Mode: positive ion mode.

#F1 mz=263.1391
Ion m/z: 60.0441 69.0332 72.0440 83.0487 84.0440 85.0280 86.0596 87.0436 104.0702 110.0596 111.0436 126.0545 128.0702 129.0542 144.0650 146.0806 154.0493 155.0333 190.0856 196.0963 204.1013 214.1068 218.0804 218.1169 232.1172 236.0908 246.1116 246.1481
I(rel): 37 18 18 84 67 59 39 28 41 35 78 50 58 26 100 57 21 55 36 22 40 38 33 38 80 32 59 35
ion: [C2H6NO+] [C4H5O+] [C3H6NO+] [C5H7O+] [C4H6NO+] [C4H5O2+] [C4H8NO+] [C4H7O2+] [C4H10NO2+] [C6H8NO+] [C6H7O2+] [C6H8NO2+] [C6H10NO2+] [C6H9O3+] [C6H10NO3+] [C6H12NO3+] [C7H8NO3+] - [C11H12NO2+] [C10H14NO3+] [C12H14NO2+] - [C12H12NO3+] [C13H16NO2+] - - [C14H16NO3+] -
ID: Tentative composition C14H19N2O3+. This ion alone may not settle the call. (p = 0.53). Retention time: 1.6 min.

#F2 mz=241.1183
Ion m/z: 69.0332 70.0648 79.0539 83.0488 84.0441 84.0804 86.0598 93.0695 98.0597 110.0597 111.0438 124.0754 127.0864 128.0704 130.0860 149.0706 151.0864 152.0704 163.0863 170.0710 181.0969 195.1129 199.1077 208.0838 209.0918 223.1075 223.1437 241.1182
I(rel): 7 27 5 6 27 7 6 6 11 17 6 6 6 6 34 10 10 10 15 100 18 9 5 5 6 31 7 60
ion: [C4H5O+] [C4H8N+] [C6H7+] [C5H7O+] [C4H6NO+] [C5H10N+] [C4H8NO+] [C7H9+] [C5H8NO+] [C6H8NO+] [C6H7O2+] [C7H10NO+] [C6H11N2O+] [C6H10NO2+] [C6H12NO2+] [C8H9N2O+] [C8H11N2O+] [C8H10NO2+] [C9H11N2O+] - [C9H13N2O2+] [C10H15N2O2+] [C9H15N2O3+] - [C10H13N2O3+] [C11H15N2O3+] - [precursor]
ID: The ion is C11H17N2O4+. Class: Carboxylic acids and derivatives. (p = 1.00). Retention time: 1.7 min.

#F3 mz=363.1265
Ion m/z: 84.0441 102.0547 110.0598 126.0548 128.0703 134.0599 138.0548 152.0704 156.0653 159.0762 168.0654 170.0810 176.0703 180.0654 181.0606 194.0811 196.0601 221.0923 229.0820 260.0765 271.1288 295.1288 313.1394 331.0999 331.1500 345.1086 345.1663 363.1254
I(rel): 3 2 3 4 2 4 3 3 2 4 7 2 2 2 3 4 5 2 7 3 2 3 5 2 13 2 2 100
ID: Reads as calcium adduct ion (CaC13H27N2O5S+). (p = 0.54). Retention time: 1.4 min.

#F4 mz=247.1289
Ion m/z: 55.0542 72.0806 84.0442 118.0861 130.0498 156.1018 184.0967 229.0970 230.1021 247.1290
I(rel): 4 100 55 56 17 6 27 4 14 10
ion: - [C4H10N+ valine immonium] [C4H6NO+] [C5H12NO2+] [C5H8NO3+] [C8H14NO2+] [C9H14NO3+] - [C10H16NO5+] [precursor]
ID: [M+H]+ of C10H18N2O5, probably gamma-glutamylvaline, CC(C)C(NC(=O)CCC(N)C(=O)O)C(=O)O. (p = 0.71). Retention time: 1.6 min.
Candidates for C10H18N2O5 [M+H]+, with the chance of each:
  gamma-glutamylvaline, CC(C)C(NC(=O)CCC(N)C(=O)O)C(=O)O, p=71%
  2-amino-5-[[(1S)-1-carboxybutyl]amino]-5-oxopentanoic acid, CCCC(NC(=O)CCC(N)C(=O)O)C(=O)O, p=4%
  none of these, p=25%

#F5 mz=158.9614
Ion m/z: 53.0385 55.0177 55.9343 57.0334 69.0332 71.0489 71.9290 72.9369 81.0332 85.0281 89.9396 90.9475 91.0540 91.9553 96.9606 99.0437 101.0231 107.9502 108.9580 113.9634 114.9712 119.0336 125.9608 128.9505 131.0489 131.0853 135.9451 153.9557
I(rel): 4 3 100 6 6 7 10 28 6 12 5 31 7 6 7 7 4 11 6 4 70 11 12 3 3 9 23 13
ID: Reads as inorganic or metal-containing ion. (p = 0.80). Retention time: 1.6 min.

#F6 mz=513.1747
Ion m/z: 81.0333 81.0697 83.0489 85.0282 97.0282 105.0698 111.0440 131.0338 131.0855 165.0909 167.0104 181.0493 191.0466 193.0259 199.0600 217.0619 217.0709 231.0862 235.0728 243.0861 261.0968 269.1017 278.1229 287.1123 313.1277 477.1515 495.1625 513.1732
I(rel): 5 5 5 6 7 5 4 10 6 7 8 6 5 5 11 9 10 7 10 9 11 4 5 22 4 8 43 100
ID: Candidate ion formulas, none certain: C26H26N4NaO6+ (score 0.19, explains 100%). Mass differences fit H2O to 495.1625, 2 H2O to 477.1515. Fragments with one fitting formula: 165.0909 C10H13O2+, 131.0855 C10H11+, 131.0338 C5H7O4+, 111.0440 C6H7O2+, 105.0698 C8H9+, 97.0282 C5H5O2+, 85.0282 C4H5O2+, 83.0489 C5H7O+, 81.0697 C6H9+, 81.0333 C5H5O+. Retention time: 1.6 min.

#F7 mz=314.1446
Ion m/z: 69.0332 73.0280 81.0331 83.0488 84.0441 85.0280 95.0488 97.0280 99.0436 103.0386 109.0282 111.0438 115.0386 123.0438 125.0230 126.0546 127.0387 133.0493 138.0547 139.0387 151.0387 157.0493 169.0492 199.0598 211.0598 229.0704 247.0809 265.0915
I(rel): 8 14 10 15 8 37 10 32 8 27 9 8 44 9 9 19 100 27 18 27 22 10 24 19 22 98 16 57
ion: [C4H5O+] [C3H5O2+] [C5H5O+] [C5H7O+] - [C4H5O2+] [C6H7O+] [C5H5O2+] [C5H7O2+] [C4H7O3+] [C6H5O2+] [C6H7O2+] [C5H7O3+] [C7H7O2+] [C6H5O3+] - [C6H7O3+] [C5H9O4+] - [C7H7O3+] [C8H7O3+] [C7H9O4+] [C8H9O4+] [C9H11O5+] [C10H11O5+] [C10H13O6+] [C10H15O7+] [C10H17O8+]
ID: Tentatively COC(=O)C1(OC)CC(O)C(O)C(C(O)C(O)CO)O1 or a related isomer (C11H20O9, [M+NH4]+). Class: Organooxygen compounds. (p = 0.50). Retention time: 1.3 min.
Candidates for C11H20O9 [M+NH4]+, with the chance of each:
  COC(=O)C1(OC)CC(O)C(O)C(C(O)C(O)CO)O1, p=20%
  none of these, p=80%

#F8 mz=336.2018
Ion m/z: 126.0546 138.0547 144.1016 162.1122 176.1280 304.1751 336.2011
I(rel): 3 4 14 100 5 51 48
ion: - - [C7H14NO2+] [C7H16NO3+] [C8H18NO3+] [C14H26NO6+] [precursor]
ID: Ion C15H30NO7+, likely [M+H]+ of C15H29NO7; structure open. (p = 0.71). Retention time: 1.4 min.

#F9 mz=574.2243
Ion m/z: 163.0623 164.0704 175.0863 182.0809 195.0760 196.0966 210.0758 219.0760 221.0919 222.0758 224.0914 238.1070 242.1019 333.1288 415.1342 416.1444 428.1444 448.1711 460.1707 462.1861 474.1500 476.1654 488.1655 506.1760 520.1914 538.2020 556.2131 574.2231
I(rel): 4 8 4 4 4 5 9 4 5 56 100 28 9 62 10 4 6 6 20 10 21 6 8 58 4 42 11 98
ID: Candidate ion formulas, none certain: C24H36N3O13+ (score 0.41, explains 100%). Mass differences fit H2O to 556.2131, 2 H2O to 538.2020. Retention time: 1.5 min.

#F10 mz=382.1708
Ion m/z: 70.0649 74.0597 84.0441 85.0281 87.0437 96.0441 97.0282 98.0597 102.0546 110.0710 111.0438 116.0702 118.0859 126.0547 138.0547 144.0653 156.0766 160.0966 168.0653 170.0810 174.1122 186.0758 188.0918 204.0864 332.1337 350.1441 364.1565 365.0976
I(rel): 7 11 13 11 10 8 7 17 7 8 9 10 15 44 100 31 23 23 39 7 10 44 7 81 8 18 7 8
ion: [C4H8N+] [C3H8NO+] [C4H6NO+] [C4H5O2+] [C4H7O2+] [C5H6NO+] [C5H5O2+] [C5H8NO+] [C4H8NO2+] - [C6H7O2+] [C5H10NO2+] [C5H12NO2+] [C6H8NO2+] [C7H8NO2+] [C6H10NO3+] - [C7H14NO3+] [C8H10NO3+] [C8H12NO3+] [C8H16NO3+] [C8H12NO4+] [C8H14NO4+] [C8H14NO5+] [C14H22NO8+] [C14H24NO9+] - -
ID: Tentatively alpha-Fucp-(1->3)-GlcpNAcOMe, COC1OC(CO)C(O)C(OC2OC(C)C(O)C(O)C2O)C1NC(C)=O or a related isomer (C15H27NO10, [M+H]+). Class: Organooxygen compounds. (p = 0.50). Retention time: 1.5 min.

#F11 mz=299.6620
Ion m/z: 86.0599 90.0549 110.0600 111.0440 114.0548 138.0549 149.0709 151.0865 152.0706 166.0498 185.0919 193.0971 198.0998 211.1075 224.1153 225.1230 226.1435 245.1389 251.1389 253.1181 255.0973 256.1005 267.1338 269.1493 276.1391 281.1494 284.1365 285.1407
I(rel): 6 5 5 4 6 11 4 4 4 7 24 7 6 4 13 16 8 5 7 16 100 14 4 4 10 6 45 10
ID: Fragments with one fitting formula: 90.0549 C3H8NO2+, 86.0599 C4H8NO+. Retention time: 1.7 min.

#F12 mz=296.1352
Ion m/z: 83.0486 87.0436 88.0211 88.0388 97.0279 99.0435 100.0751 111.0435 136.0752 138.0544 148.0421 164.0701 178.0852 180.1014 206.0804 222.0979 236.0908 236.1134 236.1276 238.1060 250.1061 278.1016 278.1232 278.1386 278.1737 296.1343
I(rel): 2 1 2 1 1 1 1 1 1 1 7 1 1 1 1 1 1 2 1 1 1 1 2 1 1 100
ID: Mass differences fit H2O to 278.1232, C2H4O2 to 236.1134. Fragments with one fitting formula: 138.0544 C7H8NO2+, 136.0752 C8H10NO+, 111.0435 C6H7O2+, 100.0751 C5H10NO+, 99.0435 C5H7O2+, 97.0279 C5H5O2+, 88.0388 C3H6NO2+, 87.0436 C4H7O2+, 83.0486 C5H7O+. Retention time: 1.3 min.

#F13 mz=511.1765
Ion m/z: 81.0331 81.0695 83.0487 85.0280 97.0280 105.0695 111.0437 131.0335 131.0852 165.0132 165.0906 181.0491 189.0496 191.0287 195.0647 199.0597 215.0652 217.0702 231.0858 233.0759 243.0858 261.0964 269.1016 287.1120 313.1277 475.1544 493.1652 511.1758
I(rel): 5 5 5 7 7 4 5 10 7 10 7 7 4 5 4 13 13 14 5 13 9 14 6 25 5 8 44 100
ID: Candidate ion formulas, none certain: C19H31N2O14+ (score 0.80, explains 95%); C21H36O10PS+ (score 0.08, explains 100%). The first would be C19H30N2O14 as [M+H]+. If C19H31N2O14+: main product ions: 493.1652 C19H29N2O13+, 475.1544 C19H27N2O12+, 313.1277 C15H21O7+, 287.1120 C13H19O7+, 269.1016 C13H17O6+, 261.0964 C11H17O7+, 243.0858 C11H15O6+, 233.0759 C8H13N2O6+, 231.0858 C10H15O6+, 217.0702 C9H13O6+, 215.0652 C8H11N2O5+, 199.0597 C9H11O5+, 195.0647 C10H11O4+, 191.0287 C5H7N2O6+, 189.0496 C6H9N2O5+, 181.0491 C9H9O4+, 165.0906 C10H13O2+, 165.0132 C3H5N2O6+, 131.0852 C10H11+, 131.0335 C5H7O4+, 111.0437 C6H7O2+, 105.0695 C8H9+, 97.0280 C5H5O2+, 85.0280 C4H5O2+, 83.0487 C5H7O+, 81.0695 C6H9+, 81.0331 C5H5O+. Mass differences fit H2O to 493.1652, 2 H2O to 475.1544. Retention time: 1.7 min.

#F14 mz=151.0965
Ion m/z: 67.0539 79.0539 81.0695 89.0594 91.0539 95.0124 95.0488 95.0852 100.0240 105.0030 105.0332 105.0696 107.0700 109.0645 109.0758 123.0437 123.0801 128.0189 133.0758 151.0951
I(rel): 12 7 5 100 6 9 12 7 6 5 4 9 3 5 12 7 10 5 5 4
ion: [C5H7+] [C6H7+] - [C4H9O2+] - - - - - - - - - - - - - - - [precursor]
ID: [M+H]+ of C6H14O4, probably Triethylene glycol, OCCOCCOCCO. (p = 0.77). Retention time: 1.3 min.
Candidates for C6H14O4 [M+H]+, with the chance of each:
  Triethylene glycol, OCCOCCOCCO, p=77%
  none of these, p=23%

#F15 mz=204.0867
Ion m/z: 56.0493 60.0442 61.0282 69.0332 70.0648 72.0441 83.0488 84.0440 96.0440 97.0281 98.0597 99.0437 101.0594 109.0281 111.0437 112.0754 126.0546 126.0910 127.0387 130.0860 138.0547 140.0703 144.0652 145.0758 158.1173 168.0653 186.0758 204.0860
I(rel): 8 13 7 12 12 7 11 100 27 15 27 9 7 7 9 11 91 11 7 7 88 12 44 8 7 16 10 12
ion: [C3H6N+] [C2H6NO+] [C2H5O2+] [C4H5O+] [C4H8N+] [C3H6NO+] [C5H7O+] [C4H6NO+] [C5H6NO+] [C5H5O2+] [C5H8NO+] [C5H7O2+] [C5H9O2+] [C6H5O2+] [C6H7O2+] [C6H10NO+] [C6H8NO2+] [C7H12NO+] [C6H7O3+] [C6H12NO2+] [C7H8NO2+] [C7H10NO2+] [C6H10NO3+] - - [C8H10NO3+] [C8H12NO4+] [precursor]
ID: Likely N-acetylglucosamine, CC(=O)NC1C(O)OC(CO)C(O)C1O or a close isomer (C8H15NO6, [M+H-H2O]+). Class: Organooxygen compounds. (p = 0.75). Retention time: 1.6 min.
Candidates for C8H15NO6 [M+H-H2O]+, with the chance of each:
  N-acetylglucosamine, CC(=O)NC1C(O)OC(CO)C(O)C1O, p=44%
  N-Acetyl-D-Mannosamine, CC(=O)NC(C=O)C(O)C(O)C(O)CO, p=5%
  none of these, p=51%

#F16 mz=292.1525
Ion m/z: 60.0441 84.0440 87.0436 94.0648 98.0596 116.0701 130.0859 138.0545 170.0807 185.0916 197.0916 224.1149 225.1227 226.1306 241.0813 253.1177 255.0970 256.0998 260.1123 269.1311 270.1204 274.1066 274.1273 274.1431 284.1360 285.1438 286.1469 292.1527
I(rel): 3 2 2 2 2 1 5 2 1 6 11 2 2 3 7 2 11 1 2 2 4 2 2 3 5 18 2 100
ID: Fragments with one fitting formula: 170.0807 C8H12NO3+, 138.0545 C7H8NO2+, 130.0859 C6H12NO2+, 116.0701 C5H10NO2+, 98.0596 C5H8NO+, 94.0648 C6H8N+, 87.0436 C4H7O2+, 84.0440 C4H6NO+, 60.0441 C2H6NO+. Retention time: 1.4 min.

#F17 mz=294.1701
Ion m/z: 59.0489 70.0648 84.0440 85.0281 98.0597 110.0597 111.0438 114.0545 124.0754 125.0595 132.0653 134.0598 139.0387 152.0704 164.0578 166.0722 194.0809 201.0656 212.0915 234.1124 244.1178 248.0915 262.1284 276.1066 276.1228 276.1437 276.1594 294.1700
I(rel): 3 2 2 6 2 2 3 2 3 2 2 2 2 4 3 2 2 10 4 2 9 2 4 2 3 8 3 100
ion: [C3H7O+] [C4H8N+] [C4H6NO+] [C4H5O2+] [C5H8NO+] [C6H8NO+] [C6H7O2+] [C5H8NO2+] [C7H10NO+] [C7H9O2+] [C5H10NO3+] [C8H8NO+] [C7H7O3+] [C8H10NO2+] - - [C10H12NO3+] - [C10H14NO4+] [C13H16NO3+] - - - - - - [C16H22NO3+] [precursor]
ID: The ion is C16H24NO4+. A better scan would help confirm this. (p = 0.96). Retention time: 1.7 min.

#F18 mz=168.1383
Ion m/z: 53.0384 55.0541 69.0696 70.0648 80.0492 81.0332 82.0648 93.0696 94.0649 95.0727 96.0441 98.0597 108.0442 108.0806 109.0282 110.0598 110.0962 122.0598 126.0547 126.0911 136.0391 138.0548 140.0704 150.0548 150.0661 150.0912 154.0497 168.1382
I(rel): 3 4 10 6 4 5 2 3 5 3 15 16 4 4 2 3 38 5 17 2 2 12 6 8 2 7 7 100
ion: [C4H5+] [C4H7+] [C5H9+] [C4H8N+] [C5H6N+] [C5H5O+] [C5H8N+] [C7H9+] [C6H8N+] - [C5H6NO+] [C5H8NO+] - [C7H10N+] - [C6H8NO+] [C7H12N+] - - [C7H12NO+] - - - - - - - [precursor]
ID: Ion C10H18NO+, likely [M+H]+ of C10H17NO; structure open. (p = 0.76). Retention time: 1.6 min.

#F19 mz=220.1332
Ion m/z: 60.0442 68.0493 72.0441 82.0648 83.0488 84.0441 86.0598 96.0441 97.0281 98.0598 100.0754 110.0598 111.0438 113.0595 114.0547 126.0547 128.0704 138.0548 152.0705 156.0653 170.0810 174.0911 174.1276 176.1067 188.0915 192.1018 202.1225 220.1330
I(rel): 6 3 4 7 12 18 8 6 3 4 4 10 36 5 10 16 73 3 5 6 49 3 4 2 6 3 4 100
ion: [C2H6NO+] [C4H6N+] [C3H6NO+] [C5H8N+] [C5H7O+] [C4H6NO+] [C4H8NO+] [C5H6NO+] [C5H5O2+] [C5H8NO+] [C5H10NO+] [C6H8NO+] [C6H7O2+] [C6H9O2+] [C5H8NO2+] [C6H8NO2+] [C6H10NO2+] - [C8H10NO2+] - - - [C12H16N+] - - - [C13H16NO+] [precursor]
ID: Ion C13H18NO2+, likely [M+H]+ of C13H17NO2; structure open. (p = 0.79). Retention time: 1.7 min.

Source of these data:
Instrument: Orbitrap Fusion Lumos
Method: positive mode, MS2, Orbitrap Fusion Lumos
Material: algal extract mixed with marine dissolved organic matter
Dataset: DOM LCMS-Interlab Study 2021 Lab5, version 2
